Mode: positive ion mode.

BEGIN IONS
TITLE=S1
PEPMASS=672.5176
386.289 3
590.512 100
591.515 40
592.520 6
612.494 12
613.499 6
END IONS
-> Reads as inorganic or metal-containing ion. (p = 0.80). Eluted at 7.7 min.

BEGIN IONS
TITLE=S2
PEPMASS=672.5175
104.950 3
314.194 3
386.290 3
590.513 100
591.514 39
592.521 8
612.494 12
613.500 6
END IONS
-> Reads as inorganic or metal-containing ion. (p = 0.80). Eluted at 7.7 min.

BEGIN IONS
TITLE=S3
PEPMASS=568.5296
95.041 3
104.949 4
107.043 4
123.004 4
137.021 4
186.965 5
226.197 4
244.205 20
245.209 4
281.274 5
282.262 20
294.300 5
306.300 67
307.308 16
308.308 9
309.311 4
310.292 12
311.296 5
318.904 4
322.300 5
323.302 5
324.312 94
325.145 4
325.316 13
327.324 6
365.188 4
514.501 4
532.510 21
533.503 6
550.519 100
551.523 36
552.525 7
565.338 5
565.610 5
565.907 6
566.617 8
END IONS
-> Losses from the precursor: H2O to 550.519, 2 H2O to 532.510. No formula scored well. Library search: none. Eluted at 7.7 min.

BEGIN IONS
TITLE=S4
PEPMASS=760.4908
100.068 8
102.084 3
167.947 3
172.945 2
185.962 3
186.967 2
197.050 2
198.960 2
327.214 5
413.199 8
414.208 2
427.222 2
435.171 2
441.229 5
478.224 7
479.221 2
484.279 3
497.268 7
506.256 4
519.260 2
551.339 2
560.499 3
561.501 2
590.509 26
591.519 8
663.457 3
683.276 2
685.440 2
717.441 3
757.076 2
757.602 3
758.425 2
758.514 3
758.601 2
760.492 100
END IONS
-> Tentatively the lipid PE 36:5 (C41H72NO8P, [M+Na]+). (p = 0.58). Eluted at 7.8 min.
Peak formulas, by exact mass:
198.960: CH5NaO8P+
717.441: C39H67NaO8P+ (loss of C2H5N)
760.492: C41H72NNaO8P+ (precursor)

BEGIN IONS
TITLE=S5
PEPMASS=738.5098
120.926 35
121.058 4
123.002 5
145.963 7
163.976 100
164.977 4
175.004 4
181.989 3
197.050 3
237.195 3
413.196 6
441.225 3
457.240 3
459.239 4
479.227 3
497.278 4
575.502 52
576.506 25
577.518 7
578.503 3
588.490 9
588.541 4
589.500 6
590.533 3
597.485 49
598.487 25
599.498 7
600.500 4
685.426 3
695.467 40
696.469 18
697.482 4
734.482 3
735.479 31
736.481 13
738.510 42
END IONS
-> Tentatively the lipid PE 36:5 (C41H72NO8P, [M+H]+). (p = 0.57). Eluted at 7.9 min.
Peak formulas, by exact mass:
145.963: C3HNO4P+
163.976: C3H3NO5P+
575.502: C37H67O4+ (loss of C4H6NO4P)
577.518: C37H69O4+ (loss of C4H4NO4P)
600.500: C38H66NO4+ (loss of C3H7O4P)
695.467: C39H68O8P+ (loss of C2H5N)
738.510: C41H73NO8P+ (precursor)

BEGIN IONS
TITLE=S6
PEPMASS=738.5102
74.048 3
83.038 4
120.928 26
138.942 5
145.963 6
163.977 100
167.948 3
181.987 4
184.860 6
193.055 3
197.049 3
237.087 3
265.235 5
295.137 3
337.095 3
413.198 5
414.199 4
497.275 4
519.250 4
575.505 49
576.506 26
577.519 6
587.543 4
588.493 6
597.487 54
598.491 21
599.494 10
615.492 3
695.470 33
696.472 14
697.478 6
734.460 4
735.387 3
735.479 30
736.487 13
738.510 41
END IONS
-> Ion formula probably C41H73NO8P+. (p = 0.57). Eluted at 8.0 min.
Peak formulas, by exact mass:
138.942: CO6P+
145.963: C3HNO4P+
575.505: C37H67O4+ (loss of C4H6NO4P)
577.519: C37H69O4+ (loss of C4H4NO4P)
587.543: C39H71O3+ (loss of C2H2NO5P)
597.487: C39H65O4+ (loss of C2H8NO4P)
695.470: C39H68O8P+ (loss of C2H5N)
738.510: C41H73NO8P+ (precursor)

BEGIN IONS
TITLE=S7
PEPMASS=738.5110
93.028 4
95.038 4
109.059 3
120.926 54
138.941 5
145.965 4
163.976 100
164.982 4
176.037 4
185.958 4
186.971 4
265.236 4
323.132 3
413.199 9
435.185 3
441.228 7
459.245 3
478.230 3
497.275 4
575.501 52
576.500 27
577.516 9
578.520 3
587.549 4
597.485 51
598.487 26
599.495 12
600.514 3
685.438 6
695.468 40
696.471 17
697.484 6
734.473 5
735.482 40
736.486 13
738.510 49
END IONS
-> Ion formula probably C41H73NO8P+. Eluted at 8.0 min.

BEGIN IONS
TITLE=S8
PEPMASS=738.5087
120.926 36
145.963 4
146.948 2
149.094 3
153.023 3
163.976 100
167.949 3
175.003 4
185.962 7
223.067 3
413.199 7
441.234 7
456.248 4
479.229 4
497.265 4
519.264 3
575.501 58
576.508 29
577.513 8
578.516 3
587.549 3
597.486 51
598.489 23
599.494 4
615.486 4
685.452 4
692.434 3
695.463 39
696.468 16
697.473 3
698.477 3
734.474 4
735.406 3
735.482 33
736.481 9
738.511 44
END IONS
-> Ion formula probably C41H73NO8P+. Eluted at 8.0 min.

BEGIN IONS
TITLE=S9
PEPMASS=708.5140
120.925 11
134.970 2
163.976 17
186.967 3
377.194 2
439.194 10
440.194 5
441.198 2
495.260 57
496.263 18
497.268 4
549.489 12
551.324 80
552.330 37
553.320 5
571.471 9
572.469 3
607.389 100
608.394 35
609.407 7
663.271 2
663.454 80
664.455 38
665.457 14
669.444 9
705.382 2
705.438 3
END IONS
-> Losses from the precursor: C2H7N to 663.454. Ranked ion formulas (unconfirmed): C37H75NO9P+ (83% of fragment height). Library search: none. Eluted at 8.3 min.

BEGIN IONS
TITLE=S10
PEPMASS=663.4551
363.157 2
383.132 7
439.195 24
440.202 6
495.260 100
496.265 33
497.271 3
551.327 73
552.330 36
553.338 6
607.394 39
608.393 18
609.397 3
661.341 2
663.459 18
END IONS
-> Ion formula probably C42H64O4P+. Another ion of the same compound would help confirm this. Much of the strong signal is not assigned to this ion. Eluted at 8.4 min.

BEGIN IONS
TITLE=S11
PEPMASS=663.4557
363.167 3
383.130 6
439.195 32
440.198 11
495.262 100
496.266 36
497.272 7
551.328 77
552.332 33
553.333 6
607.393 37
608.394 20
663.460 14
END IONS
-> Likely Tris(2,4-di-tert-butylphenyl)phosphate, CC(C)(C)c1ccc(OP(=O)(Oc2ccc(C(C)(C)C)cc2C(C)(C)C)Oc2ccc(C(C)(C)C)cc2C(C)(C)C)c(C(C)(C)C)c1 (C42H63O4P, [M+H]+). Likely class: Organic phosphoric acids and derivatives. (p = 0.84). Eluted at 8.4 min.
Ranked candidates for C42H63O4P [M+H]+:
84% Tris(2,4-di-tert-butylphenyl)phosphate, CC(C)(C)c1ccc(OP(=O)(Oc2ccc(C(C)(C)C)cc2C(C)(C)C)Oc2ccc(C(C)(C)C)cc2C(C)(C)C)c(C(C)(C)C)c1
16% not listed
Peak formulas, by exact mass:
495.262: C30H40O4P+ (loss of C12H24)
551.328: C34H48O4P+ (loss of C8H16)
607.393: C38H56O4P+ (loss of C4H8)
663.460: C42H64O4P+ (precursor)

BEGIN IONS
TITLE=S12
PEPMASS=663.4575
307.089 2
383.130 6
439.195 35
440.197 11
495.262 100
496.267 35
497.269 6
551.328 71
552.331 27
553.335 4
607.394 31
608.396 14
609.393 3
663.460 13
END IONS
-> Likely Tris(2,4-di-tert-butylphenyl)phosphate, CC(C)(C)c1ccc(OP(=O)(Oc2ccc(C(C)(C)C)cc2C(C)(C)C)Oc2ccc(C(C)(C)C)cc2C(C)(C)C)c(C(C)(C)C)c1 (C42H63O4P, [M+H]+). Likely class: Organic phosphoric acids and derivatives. (p = 0.84). Eluted at 8.5 min.
Ranked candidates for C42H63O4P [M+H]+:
84% Tris(2,4-di-tert-butylphenyl)phosphate, CC(C)(C)c1ccc(OP(=O)(Oc2ccc(C(C)(C)C)cc2C(C)(C)C)Oc2ccc(C(C)(C)C)cc2C(C)(C)C)c(C(C)(C)C)c1
16% not listed
Peak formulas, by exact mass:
495.262: C30H40O4P+ (loss of C12H24)
551.328: C34H48O4P+ (loss of C8H16)
607.394: C38H56O4P+ (loss of C4H8)
663.460: C42H64O4P+ (precursor)

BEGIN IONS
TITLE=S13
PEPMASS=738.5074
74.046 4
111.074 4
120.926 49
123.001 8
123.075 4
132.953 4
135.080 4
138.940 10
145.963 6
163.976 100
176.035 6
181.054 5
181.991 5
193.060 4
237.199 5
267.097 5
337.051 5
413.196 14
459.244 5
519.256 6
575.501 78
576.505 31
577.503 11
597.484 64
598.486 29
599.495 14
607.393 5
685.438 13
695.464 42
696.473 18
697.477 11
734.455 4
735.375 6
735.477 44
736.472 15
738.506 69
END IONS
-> Ion formula probably C41H73NO8P+. Eluted at 9.0 min.

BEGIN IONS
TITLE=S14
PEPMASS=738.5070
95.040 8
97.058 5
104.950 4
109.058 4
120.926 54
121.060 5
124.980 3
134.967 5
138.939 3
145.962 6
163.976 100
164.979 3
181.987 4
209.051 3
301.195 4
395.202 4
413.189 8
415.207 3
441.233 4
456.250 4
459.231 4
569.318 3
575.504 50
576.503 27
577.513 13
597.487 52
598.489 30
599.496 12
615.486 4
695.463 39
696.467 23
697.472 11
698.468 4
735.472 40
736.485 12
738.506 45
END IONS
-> Tentatively the lipid PE 36:5 (C41H72NO8P, [M+H]+). (p = 0.56). Eluted at 9.1 min.
Peak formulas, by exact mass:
163.976: C3H3NO5P+
456.250: C23H39NO6P+
575.504: C37H67O4+ (loss of C4H6NO4P)
597.487: C39H65O4+ (loss of C2H8NO4P)
695.463: C39H68O8P+ (loss of C2H5N)
738.506: C41H73NO8P+ (precursor)

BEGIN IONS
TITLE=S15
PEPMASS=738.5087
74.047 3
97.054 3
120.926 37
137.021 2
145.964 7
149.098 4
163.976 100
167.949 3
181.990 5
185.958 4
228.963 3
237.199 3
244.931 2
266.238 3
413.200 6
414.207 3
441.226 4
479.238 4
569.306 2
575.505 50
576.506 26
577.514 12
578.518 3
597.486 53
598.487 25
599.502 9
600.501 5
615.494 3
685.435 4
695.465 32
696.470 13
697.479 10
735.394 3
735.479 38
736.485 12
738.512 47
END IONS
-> Ion formula probably C41H73NO8P+. Eluted at 9.1 min.

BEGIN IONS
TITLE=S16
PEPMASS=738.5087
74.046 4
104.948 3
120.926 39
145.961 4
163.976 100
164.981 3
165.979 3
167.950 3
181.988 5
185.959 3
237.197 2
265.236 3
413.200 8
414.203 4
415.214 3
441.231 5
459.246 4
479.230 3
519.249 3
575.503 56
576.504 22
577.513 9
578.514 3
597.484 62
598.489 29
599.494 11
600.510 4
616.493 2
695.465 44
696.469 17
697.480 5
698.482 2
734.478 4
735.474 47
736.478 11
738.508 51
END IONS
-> Ion formula probably C41H73NO8P+. Eluted at 9.2 min.

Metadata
Organism: Xenorhabdus hominickii
Instrument: impact HD
Study design: Four DSMZ bacterial strains were cultured in four DSMZ media at two temperatures and extracted with methanol or water by C18 SPE. The exometabolome was profiled by LC-MS/MS to validate the predicted ngercheumicin nonribosomal peptide cluster of Photobacterium galatheae.
Run details: setting: growth temperature 28 C; strain: DSM 17903; medium: DSMZ medium 830; extract: methanol
Dataset: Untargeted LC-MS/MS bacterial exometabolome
Tags: Natural products
Repository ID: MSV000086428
